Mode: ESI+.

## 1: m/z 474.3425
mass=58.0422, height=89
mass=73.0291, height=466 "C3H5O2+"
mass=80.0550, height=107
mass=85.0654, height=56 "C5H9O+"
mass=87.0446, height=167 "C4H7O2+"
mass=89.0602, height=999
mass=99.0444, height=78 "C5H7O2+"
mass=102.0680, height=134
mass=107.0858, height=59 "C8H11+"
mass=109.0651, height=82 "C7H9O+"
mass=125.0964, height=74 "C8H13O+"
mass=127.1119, height=53 "C8H15O+"
mass=133.0860, height=466
mass=143.1066, height=54 "C8H15O2+"
mass=149.0961, height=59 "C10H13O+"
mass=155.0992, height=53
mass=177.1123, height=166
mass=199.1253, height=59
Ion formula probably C25H48NO7+. This spectrum alone may not be enough to confirm it. Confidence 0.68. Observed at 208 s.

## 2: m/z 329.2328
mass=81.0707, height=258 "C6H9+"
mass=93.0705, height=269 "C7H9+"
mass=95.0860, height=472 "C7H11+"
mass=109.1019, height=268 "C8H13+"
mass=121.1017, height=249 "C9H13+"
mass=123.0809, height=279 "C8H11O+"
mass=125.0965, height=271 "C8H13O+"
mass=127.0756, height=532 "C7H11O2+"
mass=141.0912, height=284 "C8H13O2+"
mass=149.0965, height=241 "C10H13O+"
mass=155.1070, height=262 "C9H15O2+"
mass=169.0860, height=999 "C9H13O3+"
mass=209.1173, height=394
mass=216.1599, height=356
mass=264.8733, height=276
mass=267.1596, height=286 "C15H23O4+ loss of C3H10O"
mass=295.1910, height=369 "C17H27O4+ loss of CH6O"
mass=313.1638, height=427
Ion formula probably C18H33O5+. Confidence 0.87. Observed at 208 s.

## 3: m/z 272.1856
mass=74.0970, height=88
mass=81.0706, height=92 "C6H9+"
mass=84.9602, height=192
mass=93.0705, height=123 "C7H9+"
mass=95.0860, height=161 "C7H11+"
mass=97.0652, height=111 "C6H9O+"
mass=119.0857, height=121 "C9H11+"
mass=127.0757, height=99 "C7H11O2+"
mass=135.1170, height=168 "C10H15+"
mass=145.1009, height=120 "C11H13+"
mass=163.1117, height=234 "C11H15O+"
mass=192.9111, height=200
mass=209.1173, height=187 "C12H17O3+ loss of C2H9NO"
mass=209.1533, height=87 "C13H21O2+ loss of CH5NO2"
mass=220.9054, height=115
mass=227.1278, height=999 "C12H19O4+ loss of C2H7N"
mass=228.1309, height=86
mass=237.1485, height=153 "C14H21O3+ loss of H2O + NH3"
Likely formula C14H22O4 ([M+NH4]+, ion C14H26NO4+). Confidence 0.89. Observed at 212 s.

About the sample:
Species: Homo sapiens
Acquired on: Q Exactive
Study design: Untargeted LC-MS metabolomics of post-mortem brain tissue from a large cohort of older adults.
Material: brain tissue
Study: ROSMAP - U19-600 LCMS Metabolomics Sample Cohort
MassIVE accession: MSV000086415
